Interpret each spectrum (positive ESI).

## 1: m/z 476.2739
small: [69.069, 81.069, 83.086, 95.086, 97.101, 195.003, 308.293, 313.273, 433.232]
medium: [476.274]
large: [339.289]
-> Ion formula probably C21H44NNaO7P+. RT = 12.7 min

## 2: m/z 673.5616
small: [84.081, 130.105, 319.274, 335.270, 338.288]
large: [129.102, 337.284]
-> Ion formula probably C40H73N4O4+. Class: Carboxylic acids and derivatives. Estimated probability 0.74. RT = 13.2 min

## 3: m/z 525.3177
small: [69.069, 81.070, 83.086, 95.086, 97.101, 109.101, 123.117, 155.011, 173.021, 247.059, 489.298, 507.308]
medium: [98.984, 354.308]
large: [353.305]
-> Ion C25H50O9P+, likely [M+H]+ of C25H49O9P; structure open. Class: Glycerophospholipids. Estimated probability 0.97. RT = 13.5 min

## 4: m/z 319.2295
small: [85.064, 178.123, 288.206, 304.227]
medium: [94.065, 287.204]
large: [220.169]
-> Precursor loses CH4O to 287.204. By mass alone: 94.065 C6H8N+. RT = 12.8 min

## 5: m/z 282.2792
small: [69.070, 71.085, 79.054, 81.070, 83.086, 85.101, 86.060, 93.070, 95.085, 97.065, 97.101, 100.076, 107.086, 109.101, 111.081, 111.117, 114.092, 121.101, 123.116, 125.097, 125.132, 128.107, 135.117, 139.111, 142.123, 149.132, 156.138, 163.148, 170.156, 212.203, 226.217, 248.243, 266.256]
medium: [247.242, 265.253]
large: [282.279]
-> Precursor loses NH3 to 265.253, H2O + NH3 to 247.242, C4H8 to 226.217. Tentatively the lipid FA 18:1 amide (C18H35NO, [M+H]+). Estimated probability 0.51. RT = 15.8 min

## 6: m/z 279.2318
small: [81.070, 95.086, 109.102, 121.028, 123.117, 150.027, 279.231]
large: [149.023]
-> Ion formula C18H31O2+; adduct and structure open. Much of the strong signal is not assigned to this ion. RT = 13.7 min

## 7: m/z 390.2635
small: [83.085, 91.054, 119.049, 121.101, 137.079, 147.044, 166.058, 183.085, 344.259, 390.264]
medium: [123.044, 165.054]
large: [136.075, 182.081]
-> Tentatively the lipid FA 14:1 amide of tyrosine (C23H35NO4, [M+H]+). Estimated probability 0.66. RT = 12.8 min

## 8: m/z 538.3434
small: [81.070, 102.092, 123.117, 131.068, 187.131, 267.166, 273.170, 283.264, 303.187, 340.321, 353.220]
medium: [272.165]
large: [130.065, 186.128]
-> By mass alone: 130.065 C9H8N+, 102.092 C5H12NO+. Commonly read as 130.065 (indole methylene), though other structures fit. RT = 15.3 min

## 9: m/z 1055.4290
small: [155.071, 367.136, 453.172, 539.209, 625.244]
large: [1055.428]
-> Ion formula probably C48H72NaO24+. Estimated probability 0.64. RT = 14.8 min

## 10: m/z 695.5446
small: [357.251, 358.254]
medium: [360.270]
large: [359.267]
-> Ion formula probably C40H72N4NaO4+. Estimated probability 0.69. RT = 13.2 min

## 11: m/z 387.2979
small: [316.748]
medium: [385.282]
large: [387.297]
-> Ion formula C22H40N2NaO2+; adduct and structure open. This ion alone may not settle the call. RT = 14.9 min

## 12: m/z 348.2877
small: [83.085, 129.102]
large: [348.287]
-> Ion formula C20H39NNaO2+; adduct and structure open. This ion alone may not settle the call. RT = 15.0 min

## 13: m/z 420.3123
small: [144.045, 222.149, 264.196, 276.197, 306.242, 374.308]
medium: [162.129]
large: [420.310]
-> Precursor loses CH2O2 to 374.308. Ion formula C25H42NO4+; adduct and structure open. Estimated probability 0.97. RT = 15.7 min

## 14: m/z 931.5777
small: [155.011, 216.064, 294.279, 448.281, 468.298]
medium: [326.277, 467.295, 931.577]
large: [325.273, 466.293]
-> Ion formula probably C44H89N2O14P2+. Class: Glycerophospholipids. Estimated probability 0.81. RT = 12.4 min

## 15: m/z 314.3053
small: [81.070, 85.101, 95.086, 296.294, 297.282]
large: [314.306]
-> Precursor loses H2O to 296.294. Ion formula C19H40NO2+; adduct and structure open. Class: Organonitrogen compounds. Estimated probability 1.00. RT = 15.5 min

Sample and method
Organism: Vibrio coralliilyticus
Acquired on: impact II
Study design: Reference dataset of bacterial culture extracts contributed to the microbeMASST library. It includes Burkholderia thailandensis isolates grown in culture and Vibrio coralliilyticus and Pseudoalteromonas strains isolated from coral. Culture medium blanks are included.
This injection: extract: dried (lyophilized) material; material: bacterial culture from coral isolate
Repository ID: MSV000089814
